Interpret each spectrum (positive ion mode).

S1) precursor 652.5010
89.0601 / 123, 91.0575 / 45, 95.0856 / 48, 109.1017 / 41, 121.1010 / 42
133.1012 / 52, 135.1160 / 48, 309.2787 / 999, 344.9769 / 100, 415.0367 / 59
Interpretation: By mass alone: 133.1012 C10H13+, 89.0601 C4H9O2+. Formula: undetermined. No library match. Eluted at 11.5 min.

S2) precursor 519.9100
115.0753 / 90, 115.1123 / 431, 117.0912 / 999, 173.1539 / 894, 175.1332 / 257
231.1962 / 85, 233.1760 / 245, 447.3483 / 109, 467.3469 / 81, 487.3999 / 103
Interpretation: By mass alone: 173.1539 C10H21O2+, 117.0912 C6H13O2+, 115.1123 C7H15O+, 115.0753 C6H11O2+. Formula: undetermined. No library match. Eluted at 12.2 min.

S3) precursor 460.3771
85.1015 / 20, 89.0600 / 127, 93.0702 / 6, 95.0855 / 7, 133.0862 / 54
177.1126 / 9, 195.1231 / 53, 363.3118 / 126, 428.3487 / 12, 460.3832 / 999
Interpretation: By mass alone: 133.0862 C6H13O3+, 95.0855 C7H11+, 93.0702 C7H9+, 89.0600 C4H9O2+, 85.1015 C6H13+. Formula: undetermined. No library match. Eluted at 11.7 min.

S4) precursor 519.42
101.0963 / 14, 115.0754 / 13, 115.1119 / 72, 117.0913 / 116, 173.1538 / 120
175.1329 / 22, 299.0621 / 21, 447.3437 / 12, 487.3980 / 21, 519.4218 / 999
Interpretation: By mass alone: 173.1538 C10H21O2+, 117.0913 C6H13O2+, 115.1119 C7H15O+, 115.0754 C6H11O2+, 101.0963 C6H13O+. Formula: undetermined. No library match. Eluted at 12.2 min.

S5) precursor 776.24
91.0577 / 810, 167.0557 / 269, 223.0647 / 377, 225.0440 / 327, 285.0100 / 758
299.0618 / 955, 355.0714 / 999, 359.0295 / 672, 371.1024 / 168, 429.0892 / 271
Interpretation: Reads as siloxane background ion. Estimated probability 0.95. Eluted at 11.7 min.

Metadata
Source given for the study: environmental samples
Mass spectrometer: Q Exactive
Extract: solid-phase extraction (PPL)
Material: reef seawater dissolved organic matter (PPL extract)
Setting: coral reef, Moorea
Data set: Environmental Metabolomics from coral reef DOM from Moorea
